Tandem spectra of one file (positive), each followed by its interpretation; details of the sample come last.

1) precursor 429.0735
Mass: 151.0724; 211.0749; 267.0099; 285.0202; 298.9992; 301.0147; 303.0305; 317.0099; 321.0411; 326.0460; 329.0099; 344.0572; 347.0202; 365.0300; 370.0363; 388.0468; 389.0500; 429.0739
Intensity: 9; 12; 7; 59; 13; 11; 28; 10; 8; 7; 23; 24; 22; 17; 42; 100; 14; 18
assignment: -; -; -; C15H9O4S+; -; -; -; C15H9O6S+; C15H13O6S+; -; C16H9O6S+; C17H14NO5S+; -; -; C18H12NO6S+; C18H14NO7S+; -; precursor
Assignment: Tentative composition C20H17N2O7S+. A better scan would help confirm this. Observed at 3.9 min.

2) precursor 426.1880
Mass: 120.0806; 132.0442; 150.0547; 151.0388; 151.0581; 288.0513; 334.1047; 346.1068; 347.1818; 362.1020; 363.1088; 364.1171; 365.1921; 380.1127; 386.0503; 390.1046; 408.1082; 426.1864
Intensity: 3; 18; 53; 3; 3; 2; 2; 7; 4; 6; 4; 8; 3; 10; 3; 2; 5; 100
assignment: C8H10N+; C8H6NO+; C8H8NO2+; C8H7O3+; -; -; -; -; -; -; -; -; -; -; -; -; -; precursor
Assignment: Ion C22H29NNaO6+, likely [M+Na]+ of C22H29NO6; structure open. Another ion of the same compound would help confirm this. Observed at 3.9 min.

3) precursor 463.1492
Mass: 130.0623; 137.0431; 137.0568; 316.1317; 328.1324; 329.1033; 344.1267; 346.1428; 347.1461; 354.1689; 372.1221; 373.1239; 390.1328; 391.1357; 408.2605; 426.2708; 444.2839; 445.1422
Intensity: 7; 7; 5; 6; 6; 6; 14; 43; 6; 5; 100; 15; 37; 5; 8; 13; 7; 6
assignment: -; -; -; C21H18NO2+; C22H18NO2+; -; C22H18NO3+; C22H20NO3+; -; -; C23H18NO4+; -; C23H20NO5+; -; -; -; -; -
Assignment: Ion C25H23N2O7+, likely [M+H]+ of C25H22N2O7; structure open. Observed at 3.9 min.

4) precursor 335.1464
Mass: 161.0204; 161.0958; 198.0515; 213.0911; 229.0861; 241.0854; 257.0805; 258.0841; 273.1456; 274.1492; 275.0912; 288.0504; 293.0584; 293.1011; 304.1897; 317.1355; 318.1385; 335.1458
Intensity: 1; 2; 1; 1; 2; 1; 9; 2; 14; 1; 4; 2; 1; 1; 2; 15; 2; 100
assignment: C7H6NaO3+; C11H13O+; -; C14H13O2+; C14H13O3+; -; -; -; C15H22NaO3+; -; -; -; -; -; -; C16H22NaO5+; -; precursor
Assignment: Tentative composition C16H24NaO6+. A better scan would help confirm this. Observed at 4.0 min.

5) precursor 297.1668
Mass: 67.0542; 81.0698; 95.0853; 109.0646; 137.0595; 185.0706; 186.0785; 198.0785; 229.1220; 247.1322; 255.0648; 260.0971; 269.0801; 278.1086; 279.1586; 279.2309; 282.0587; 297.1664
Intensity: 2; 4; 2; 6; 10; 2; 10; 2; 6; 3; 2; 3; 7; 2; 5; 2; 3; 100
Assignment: Tentative composition C14H26NaO5+. A better scan would help confirm this. Observed at 4.0 min.

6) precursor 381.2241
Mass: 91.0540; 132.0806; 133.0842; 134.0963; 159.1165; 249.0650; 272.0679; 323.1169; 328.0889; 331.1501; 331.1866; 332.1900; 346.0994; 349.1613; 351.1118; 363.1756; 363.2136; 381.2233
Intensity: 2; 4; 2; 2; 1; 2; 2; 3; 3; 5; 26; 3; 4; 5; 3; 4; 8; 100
assignment: C7H7+; -; -; -; C12H15+; -; -; -; -; -; -; -; -; -; -; -; C19H32NaO5+; precursor
Assignment: Tentative composition C19H34NaO6+. Observed at 4.0 min.

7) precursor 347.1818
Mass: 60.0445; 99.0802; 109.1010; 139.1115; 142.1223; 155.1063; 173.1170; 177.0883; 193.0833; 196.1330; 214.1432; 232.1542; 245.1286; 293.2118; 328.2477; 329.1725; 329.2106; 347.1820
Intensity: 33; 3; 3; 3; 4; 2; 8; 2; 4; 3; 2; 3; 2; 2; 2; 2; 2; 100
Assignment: Ion formula C18H28NaO5+; adduct and structure open. A better scan would help confirm this. Observed at 4.0 min.

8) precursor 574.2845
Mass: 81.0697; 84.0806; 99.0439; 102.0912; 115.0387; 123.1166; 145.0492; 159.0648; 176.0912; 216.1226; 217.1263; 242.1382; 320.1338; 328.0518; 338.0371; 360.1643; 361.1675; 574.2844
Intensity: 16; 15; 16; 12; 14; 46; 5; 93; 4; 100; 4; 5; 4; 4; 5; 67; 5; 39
assignment: C6H9+; C5H10N+; C5H7O2+; C5H12NO+; C5H7O3+; C9H15+; C6H9O4+; C7H11O4+; C7H14NO4+; C10H18NO4+; -; C12H20NO4+; C13H22NO8+; -; -; C16H26NO8+; -; precursor
Assignment: Tentative composition C27H44NO12+. Observed at 4.0 min.

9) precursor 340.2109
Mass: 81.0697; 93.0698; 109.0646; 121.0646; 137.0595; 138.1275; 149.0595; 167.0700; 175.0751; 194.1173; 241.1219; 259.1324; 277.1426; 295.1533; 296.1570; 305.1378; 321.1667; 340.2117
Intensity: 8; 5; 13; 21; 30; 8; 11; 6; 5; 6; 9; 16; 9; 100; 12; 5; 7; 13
assignment: C6H9+; C7H9+; C7H9O+; C8H9O+; C8H9O2+; -; C9H9O2+; C9H11O3+; C11H11O2+; C11H16NO2+; C16H17O2+; C16H19O3+; C16H21O4+; C16H23O5+; -; -; -; precursor
Assignment: Ion C18H30NO5+, likely [M+NH4]+ of C18H26O5; structure open. Observed at 4.0 min.

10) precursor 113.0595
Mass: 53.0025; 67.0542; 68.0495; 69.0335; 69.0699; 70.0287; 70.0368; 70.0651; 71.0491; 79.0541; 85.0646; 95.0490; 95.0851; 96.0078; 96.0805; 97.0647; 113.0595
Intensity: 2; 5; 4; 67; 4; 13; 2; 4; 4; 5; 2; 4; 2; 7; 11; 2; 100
assignment: -; C5H7+; -; C4H5O+; C5H9+; -; -; -; C4H7O+; -; -; C6H7O+; -; -; -; -; precursor
Assignment: Tentatively (Hydroxyethyl)methacrylate, C=C(C)C(=O)OCCO (C6H10O3, [M+H-H2O]+). Observed at 4.0 min.
Candidates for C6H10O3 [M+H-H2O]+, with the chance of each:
(Hydroxyethyl)methacrylate, C=C(C)C(=O)OCCO 0.67
not listed 0.33

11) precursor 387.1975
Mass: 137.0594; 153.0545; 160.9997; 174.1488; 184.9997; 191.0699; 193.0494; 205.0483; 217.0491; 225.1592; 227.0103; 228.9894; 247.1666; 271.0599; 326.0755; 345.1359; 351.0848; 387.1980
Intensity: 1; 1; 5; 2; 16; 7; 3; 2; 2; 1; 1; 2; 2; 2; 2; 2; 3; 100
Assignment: Tentative composition C17H32NaO8+. Another ion of the same compound would help confirm this. Observed at 4.0 min.

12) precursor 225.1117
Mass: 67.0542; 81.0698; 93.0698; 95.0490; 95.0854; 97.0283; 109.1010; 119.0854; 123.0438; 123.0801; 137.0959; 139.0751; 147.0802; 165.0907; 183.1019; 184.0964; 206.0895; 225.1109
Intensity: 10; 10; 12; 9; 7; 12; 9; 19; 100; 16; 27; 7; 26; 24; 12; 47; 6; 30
assignment: C5H7+; C6H9+; C7H9+; C6H7O+; C7H11+; C5H5O2+; C8H13+; C9H11+; C7H7O2+; C8H11O+; C9H13O+; C8H11O2+; C10H11O+; C10H13O2+; C10H15O3+; -; -; precursor
Assignment: Ion C12H17O4+, likely [M+H]+ of C12H16O4; structure open. Observed at 4.0 min.

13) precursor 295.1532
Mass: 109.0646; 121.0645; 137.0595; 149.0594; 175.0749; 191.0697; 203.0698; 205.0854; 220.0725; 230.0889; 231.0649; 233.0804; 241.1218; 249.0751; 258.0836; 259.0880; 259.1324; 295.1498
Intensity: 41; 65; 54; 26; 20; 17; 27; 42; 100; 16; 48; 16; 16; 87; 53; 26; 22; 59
assignment: C7H9O+; C8H9O+; C8H9O2+; C9H9O2+; C11H11O2+; C11H11O3+; -; C12H13O3+; C12H12O4+•; -; -; C13H13O4+; C16H17O2+; -; -; -; C16H19O3+; -
Assignment: Tentative composition C16H23O5+. Observed at 4.0 min.

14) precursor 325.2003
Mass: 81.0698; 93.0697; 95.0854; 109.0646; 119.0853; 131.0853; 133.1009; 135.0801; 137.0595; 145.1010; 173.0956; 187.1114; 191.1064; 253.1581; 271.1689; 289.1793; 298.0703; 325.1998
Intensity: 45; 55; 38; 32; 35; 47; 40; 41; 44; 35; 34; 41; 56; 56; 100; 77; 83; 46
assignment: C6H9+; C7H9+; C7H11+; C7H9O+; C9H11+; C10H11+; C10H13+; C9H11O+; C8H9O2+; C11H13+; C12H13O+; -; C12H15O2+; C18H21O+; C18H23O2+; C18H25O3+; -; precursor
Assignment: Ion C18H29O5+, likely [M+H]+ of C18H28O5; structure open. Observed at 4.0 min.

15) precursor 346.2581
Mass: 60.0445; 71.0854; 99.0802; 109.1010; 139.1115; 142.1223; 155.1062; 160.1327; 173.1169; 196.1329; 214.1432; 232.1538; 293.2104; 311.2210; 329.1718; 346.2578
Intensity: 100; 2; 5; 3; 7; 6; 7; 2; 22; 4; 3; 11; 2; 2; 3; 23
assignment: C2H6NO+; -; C6H11O+; -; C9H15O+; C8H16NO+; C9H15O2+; -; C9H17O3+; -; -; C11H22NO4+; -; -; -; precursor
Assignment: Ion C18H36NO5+, likely [M+H]+ of C18H35NO5; structure open. A better scan would help confirm this. Observed at 4.1 min.
Candidates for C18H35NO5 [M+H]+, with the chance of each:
Curvularide A, CCC(O)CC(C)C(O)C(C)(O)C=CC(=O)NC(CO)C(C)CC 0.17
not listed 0.83

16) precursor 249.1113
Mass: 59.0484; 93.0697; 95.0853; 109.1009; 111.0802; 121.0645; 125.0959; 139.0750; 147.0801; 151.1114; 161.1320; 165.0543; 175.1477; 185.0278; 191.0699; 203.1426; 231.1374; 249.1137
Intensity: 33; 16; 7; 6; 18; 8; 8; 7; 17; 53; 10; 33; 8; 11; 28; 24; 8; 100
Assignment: By mass alone: 161.1320 C12H17+, 151.1114 C10H15O+, 125.0959 C8H13O+, 121.0645 C8H9O+, 111.0802 C7H11O+, 109.1009 C8H13+, 95.0853 C7H11+, 93.0697 C7H9+. No formula scored well. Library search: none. Observed at 4.1 min.

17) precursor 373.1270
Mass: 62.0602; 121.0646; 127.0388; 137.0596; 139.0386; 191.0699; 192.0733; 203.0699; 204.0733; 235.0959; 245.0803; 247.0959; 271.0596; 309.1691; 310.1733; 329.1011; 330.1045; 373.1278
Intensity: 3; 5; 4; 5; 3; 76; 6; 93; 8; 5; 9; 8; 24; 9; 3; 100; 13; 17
assignment: -; C8H9O+; C6H7O3+; C8H9O2+; -; C11H11O3+; -; C12H11O3+; -; C13H15O4+; C14H13O4+; C14H15O4+; C15H11O5+; -; -; C18H17O6+; -; precursor
Assignment: Tentative composition C20H21O7+. Observed at 4.1 min.

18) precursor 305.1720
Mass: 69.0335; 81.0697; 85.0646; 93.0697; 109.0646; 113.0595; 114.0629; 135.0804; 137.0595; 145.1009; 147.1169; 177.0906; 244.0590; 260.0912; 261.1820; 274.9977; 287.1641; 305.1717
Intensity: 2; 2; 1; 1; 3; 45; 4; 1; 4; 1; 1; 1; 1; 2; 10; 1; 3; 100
assignment: C4H5O+; -; -; -; C7H9O+; C6H9O2+; -; -; C8H9O2+; -; -; -; -; -; C15H26NaO2+; -; -; precursor
Assignment: Ion C16H26NaO4+, likely [M+Na]+ of C16H26O4; structure open. A better scan would help confirm this. Observed at 4.1 min.

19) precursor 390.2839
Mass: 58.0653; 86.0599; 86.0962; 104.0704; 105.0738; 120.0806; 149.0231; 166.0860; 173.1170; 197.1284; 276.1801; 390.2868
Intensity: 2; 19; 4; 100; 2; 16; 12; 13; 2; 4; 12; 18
assignment: -; C4H8NO+; C5H12N+; C4H10NO2+; -; C8H10N+; C8H5O3+; C9H12NO2+; -; -; C13H26NO5+; precursor
Assignment: Tentative composition C20H40NO6+. Another ion of the same compound would help confirm this. Observed at 4.1 min.

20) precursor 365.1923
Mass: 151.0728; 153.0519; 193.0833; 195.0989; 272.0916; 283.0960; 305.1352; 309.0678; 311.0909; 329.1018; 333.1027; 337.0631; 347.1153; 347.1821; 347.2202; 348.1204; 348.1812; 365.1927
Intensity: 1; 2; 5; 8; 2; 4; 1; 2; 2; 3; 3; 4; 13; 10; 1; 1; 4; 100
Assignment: Tentative composition C18H30NaO6+. Observed at 4.1 min.

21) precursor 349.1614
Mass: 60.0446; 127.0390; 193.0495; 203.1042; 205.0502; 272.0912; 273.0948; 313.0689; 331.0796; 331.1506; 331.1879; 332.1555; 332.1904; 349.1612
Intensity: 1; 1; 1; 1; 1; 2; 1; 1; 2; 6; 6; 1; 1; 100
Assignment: Tentative composition C17H26NaO6+. Observed at 4.1 min.

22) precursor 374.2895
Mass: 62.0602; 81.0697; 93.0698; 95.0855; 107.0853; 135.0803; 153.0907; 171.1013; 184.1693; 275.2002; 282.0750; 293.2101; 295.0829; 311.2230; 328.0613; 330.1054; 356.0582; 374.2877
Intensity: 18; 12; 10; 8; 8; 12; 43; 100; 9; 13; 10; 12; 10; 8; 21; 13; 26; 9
assignment: -; C6H9+; C7H9+; C7H11+; C8H11+; C9H11O+; C9H13O2+; C9H15O3+; C11H22NO+; C18H27O2+; -; C18H29O3+; -; -; -; -; -; precursor
Assignment: Tentative composition C20H40NO5+. Observed at 4.1 min.

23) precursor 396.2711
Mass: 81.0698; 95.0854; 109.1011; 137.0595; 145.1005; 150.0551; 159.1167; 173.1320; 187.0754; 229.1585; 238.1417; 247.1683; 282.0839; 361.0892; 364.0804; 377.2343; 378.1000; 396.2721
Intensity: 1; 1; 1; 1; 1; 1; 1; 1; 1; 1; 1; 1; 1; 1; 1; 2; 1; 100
assignment: C6H9+; C7H11+; C8H13+; C8H9O2+; C11H13+; C8H8NO2+; C12H15+; C13H17+; -; -; C11H21NNaO3+; -; -; -; -; -; -; precursor
Assignment: Ion C20H39NNaO5+, likely [M+Na]+ of C20H39NO5; structure open. Another ion of the same compound would help confirm this. Observed at 4.1 min.

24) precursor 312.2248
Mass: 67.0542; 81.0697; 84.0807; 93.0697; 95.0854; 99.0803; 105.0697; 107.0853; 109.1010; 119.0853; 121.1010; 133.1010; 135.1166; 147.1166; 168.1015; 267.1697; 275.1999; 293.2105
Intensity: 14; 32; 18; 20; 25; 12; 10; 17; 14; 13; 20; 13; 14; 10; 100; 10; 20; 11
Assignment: By mass alone: 109.1010 C8H13+, 107.0853 C8H11+, 105.0697 C8H9+, 99.0803 C6H11O+, 95.0854 C7H11+, 93.0697 C7H9+, 84.0807 C5H10N+, 81.0697 C6H9+, 67.0542 C5H7+. Possible markers: 84.0807 (lysine or pipecolate immonium). No formula scored well. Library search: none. Observed at 4.1 min.

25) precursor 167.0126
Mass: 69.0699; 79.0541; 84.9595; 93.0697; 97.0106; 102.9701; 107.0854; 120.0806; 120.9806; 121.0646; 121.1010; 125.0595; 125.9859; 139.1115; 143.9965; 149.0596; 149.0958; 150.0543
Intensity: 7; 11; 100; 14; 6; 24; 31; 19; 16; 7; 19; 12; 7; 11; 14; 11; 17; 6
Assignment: Likely calcium adduct ion: CaC5H7N2O2+. Observed at 4.2 min.

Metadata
Source: Alternaria
MS platform: Q Exactive
Material: fungal culture extract
Time: 3 weeks
Extract: ethyl acetate
Method: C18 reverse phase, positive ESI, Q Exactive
Data set: Chemical and Genetic Fungal Diversity
Repository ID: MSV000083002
